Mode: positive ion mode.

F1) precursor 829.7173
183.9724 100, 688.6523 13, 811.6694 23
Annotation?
Best ion formula, uncertain: C48H98N2O6P+. A better scan would help confirm this. Much of the strong signal is not assigned to this ion. Eluted at 1507 s.

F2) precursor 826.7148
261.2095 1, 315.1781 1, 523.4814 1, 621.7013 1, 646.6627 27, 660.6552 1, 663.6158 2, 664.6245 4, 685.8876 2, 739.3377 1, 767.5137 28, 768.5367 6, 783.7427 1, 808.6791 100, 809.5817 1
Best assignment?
A weak lead: HexCer 43:0;O3, C49H97NO9, [M+H-H2O]+. A better scan would help confirm this. Eluted at 1508 s.
Peaks: 664.6245 C42H82NO4+; 808.6791 C49H92O8+•

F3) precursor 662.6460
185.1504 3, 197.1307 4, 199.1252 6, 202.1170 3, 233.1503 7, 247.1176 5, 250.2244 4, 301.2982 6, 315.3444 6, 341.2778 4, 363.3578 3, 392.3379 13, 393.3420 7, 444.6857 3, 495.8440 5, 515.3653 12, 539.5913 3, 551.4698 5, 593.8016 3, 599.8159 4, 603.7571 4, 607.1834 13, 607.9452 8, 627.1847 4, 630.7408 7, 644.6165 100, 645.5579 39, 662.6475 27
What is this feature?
Best ion formula, uncertain: C43H84NO3+. A better scan would help confirm this. Eluted at 1508 s.

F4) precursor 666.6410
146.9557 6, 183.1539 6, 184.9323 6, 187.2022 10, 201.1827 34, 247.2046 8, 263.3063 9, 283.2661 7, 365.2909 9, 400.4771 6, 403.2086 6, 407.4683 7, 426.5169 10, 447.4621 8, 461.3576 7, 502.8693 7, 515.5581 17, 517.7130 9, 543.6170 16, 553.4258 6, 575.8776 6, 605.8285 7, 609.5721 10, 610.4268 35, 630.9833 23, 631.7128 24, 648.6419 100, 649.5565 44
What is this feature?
Best ion formula, uncertain: C42H84NO4+. Much of the strong signal is not assigned to this ion. Eluted at 1511 s.

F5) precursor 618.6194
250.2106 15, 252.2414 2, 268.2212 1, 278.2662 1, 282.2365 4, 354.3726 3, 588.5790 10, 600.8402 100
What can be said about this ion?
The ion is C41H80NO2+. A better scan would help confirm this. Much of the strong signal is not assigned to this ion. Eluted at 1513 s.

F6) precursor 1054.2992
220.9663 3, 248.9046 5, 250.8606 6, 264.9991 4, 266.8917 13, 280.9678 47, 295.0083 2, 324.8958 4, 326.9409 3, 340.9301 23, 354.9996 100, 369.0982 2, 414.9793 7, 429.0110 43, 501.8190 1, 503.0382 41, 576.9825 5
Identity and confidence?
Likely siloxane background ion. A better scan would help confirm this. Eluted at 1515 s.

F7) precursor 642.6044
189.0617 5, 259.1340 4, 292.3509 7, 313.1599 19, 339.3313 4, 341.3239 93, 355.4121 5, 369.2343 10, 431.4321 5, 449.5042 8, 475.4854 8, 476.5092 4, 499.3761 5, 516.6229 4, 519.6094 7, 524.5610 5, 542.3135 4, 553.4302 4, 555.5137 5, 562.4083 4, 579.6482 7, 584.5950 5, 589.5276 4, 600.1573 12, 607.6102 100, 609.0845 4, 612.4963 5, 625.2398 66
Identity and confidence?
Best ion formula, uncertain: C39H80NO5+. Much of the strong signal is not assigned to this ion. Eluted at 1518 s.

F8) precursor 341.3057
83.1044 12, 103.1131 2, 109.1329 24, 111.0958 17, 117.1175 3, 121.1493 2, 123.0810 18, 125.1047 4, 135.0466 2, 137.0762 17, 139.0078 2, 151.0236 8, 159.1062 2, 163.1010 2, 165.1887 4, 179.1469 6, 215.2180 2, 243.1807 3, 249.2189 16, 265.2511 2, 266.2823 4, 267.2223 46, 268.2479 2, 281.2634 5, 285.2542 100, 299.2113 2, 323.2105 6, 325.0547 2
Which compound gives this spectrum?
Best ion formula, uncertain: C21H41O3+. A better scan would help confirm this. Much of the strong signal is not assigned to this ion. Eluted at 1521 s.

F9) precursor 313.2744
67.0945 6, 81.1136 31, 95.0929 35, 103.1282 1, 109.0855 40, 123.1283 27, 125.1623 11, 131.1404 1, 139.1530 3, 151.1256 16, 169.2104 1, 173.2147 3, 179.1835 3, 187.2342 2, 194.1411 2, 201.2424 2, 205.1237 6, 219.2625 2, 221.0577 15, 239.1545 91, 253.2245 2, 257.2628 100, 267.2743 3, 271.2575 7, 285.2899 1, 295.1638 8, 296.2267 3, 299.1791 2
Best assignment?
The ion is C19H37O3+. A better scan would help confirm this. Much of the strong signal is not assigned to this ion. Eluted at 1524 s.

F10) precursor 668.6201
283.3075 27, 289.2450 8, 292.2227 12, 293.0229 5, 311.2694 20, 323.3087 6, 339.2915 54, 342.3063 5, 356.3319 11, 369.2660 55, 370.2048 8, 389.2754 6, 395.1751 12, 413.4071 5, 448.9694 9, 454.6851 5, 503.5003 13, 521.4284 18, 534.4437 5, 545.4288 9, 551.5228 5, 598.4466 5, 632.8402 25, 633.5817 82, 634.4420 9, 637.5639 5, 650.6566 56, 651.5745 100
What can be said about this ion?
Best ion formula, uncertain: C41H82NO5+. Eluted at 1526 s.

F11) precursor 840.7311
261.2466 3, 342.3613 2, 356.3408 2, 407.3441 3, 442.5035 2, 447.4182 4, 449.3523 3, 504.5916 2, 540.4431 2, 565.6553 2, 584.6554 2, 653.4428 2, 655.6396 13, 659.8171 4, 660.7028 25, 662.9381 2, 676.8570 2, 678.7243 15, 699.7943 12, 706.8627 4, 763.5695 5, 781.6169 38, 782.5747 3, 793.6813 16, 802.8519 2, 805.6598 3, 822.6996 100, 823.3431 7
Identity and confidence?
Best ion formula, uncertain: C50H98NO8+. Eluted at 1528 s.
Peaks: 660.7028 C45H90NO+; 793.6813 C48H91NO7+•; 822.6996 C50H94O8+•

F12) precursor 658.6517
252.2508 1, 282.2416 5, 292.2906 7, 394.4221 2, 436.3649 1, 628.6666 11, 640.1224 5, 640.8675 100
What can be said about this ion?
The ion is C44H84NO2+. A better scan would help confirm this. Much of the strong signal is not assigned to this ion. Eluted at 1531 s.

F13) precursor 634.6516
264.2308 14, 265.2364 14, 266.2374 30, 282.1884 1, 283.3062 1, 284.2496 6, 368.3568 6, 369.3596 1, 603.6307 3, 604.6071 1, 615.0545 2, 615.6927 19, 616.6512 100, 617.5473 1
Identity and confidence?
The ion is C42H84NO2+. A better scan would help confirm this. Much of the strong signal is not assigned to this ion. Eluted at 1532 s.

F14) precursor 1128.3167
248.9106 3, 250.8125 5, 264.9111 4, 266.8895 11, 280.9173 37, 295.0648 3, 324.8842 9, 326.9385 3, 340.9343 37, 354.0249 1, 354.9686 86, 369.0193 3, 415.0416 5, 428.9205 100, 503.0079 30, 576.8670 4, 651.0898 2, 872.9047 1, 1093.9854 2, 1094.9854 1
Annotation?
Likely siloxane background ion. A better scan would help confirm this. Eluted at 1539 s.

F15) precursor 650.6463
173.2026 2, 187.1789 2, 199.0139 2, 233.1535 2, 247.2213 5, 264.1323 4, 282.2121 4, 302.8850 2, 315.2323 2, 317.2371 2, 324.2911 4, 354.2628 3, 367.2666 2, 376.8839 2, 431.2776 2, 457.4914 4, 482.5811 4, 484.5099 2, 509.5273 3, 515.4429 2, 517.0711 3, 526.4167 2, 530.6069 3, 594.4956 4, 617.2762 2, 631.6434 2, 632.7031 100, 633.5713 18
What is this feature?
Best ion formula, uncertain: C42H84NO3+. Much of the strong signal is not assigned to this ion. Eluted at 1543 s.

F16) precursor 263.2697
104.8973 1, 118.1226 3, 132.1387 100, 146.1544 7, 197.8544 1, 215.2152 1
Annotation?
Best ion formula, uncertain: C14H35N2O2+. A better scan would help confirm this. Eluted at 1546 s.
Peaks: 132.1387 C7H18NO+; 146.1544 C8H20NO+

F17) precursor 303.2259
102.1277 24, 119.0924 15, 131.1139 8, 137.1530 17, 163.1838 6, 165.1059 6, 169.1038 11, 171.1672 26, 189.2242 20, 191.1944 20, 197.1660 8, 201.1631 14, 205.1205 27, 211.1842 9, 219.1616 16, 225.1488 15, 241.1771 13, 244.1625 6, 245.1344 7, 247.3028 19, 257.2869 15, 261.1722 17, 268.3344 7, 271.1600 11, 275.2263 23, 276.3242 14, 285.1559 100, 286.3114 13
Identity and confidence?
Best ion formula, uncertain: C13H32N2NaO4+. This ion alone may not settle the call. Much of the strong signal is not assigned to this ion. Eluted at 1547 s.

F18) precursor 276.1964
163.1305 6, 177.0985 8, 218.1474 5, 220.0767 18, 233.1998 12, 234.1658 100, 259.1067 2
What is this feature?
Best ion formula, uncertain: C17H26NO2+. Much of the strong signal is not assigned to this ion. Eluted at 1551 s.

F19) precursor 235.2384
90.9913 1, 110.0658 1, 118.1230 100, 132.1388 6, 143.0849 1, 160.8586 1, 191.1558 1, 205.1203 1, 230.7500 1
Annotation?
The ion is C12H31N2O2+. A better scan would help confirm this. Eluted at 1554 s.
Peaks: 118.1230 C6H16NO+; 132.1388 C7H18NO+

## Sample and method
Sample origin: Homo sapiens
MS platform: LTQ Orbitrap Velos
Preparation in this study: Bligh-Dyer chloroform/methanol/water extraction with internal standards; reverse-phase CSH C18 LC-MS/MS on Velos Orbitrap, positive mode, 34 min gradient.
Strain: HEK293T-ACE2
Material: cells
Treatment: mock infection
Title: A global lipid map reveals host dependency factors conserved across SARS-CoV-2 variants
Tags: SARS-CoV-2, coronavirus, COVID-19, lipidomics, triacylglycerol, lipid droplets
